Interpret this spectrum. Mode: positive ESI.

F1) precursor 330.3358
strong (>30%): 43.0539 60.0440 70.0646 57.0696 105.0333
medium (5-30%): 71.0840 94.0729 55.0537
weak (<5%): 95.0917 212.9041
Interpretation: Assigned ions: 60.0440 C2H6NO+, 43.0539 C3H7+. Best ion formula, uncertain: C20H44NO2+. Retention 10.7 min.
Ranked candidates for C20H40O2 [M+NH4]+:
ethyl stearate, CCCCCCCCCCCCCCCCCC(=O)OCC, p=30%
Butyl palmitate, CCCCCCCCCCCCCCCC(=O)OCCCC, p=4%
not listed, p=66%

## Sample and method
Organism or sample type: Aspergillus section Flavi
Mass spectrometer: Agilent Quadrupole Time-of-Flight LC/MS
Study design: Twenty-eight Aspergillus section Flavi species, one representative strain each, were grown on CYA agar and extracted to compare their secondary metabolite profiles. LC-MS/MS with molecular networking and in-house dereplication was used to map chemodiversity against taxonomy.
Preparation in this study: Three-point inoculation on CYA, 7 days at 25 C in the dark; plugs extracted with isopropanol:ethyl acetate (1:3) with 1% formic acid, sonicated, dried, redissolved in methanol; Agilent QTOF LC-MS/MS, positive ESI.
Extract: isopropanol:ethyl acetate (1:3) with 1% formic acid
Medium: Czapek yeast agar (CYA)
Material: agar culture plugs
Time: 7 days
Data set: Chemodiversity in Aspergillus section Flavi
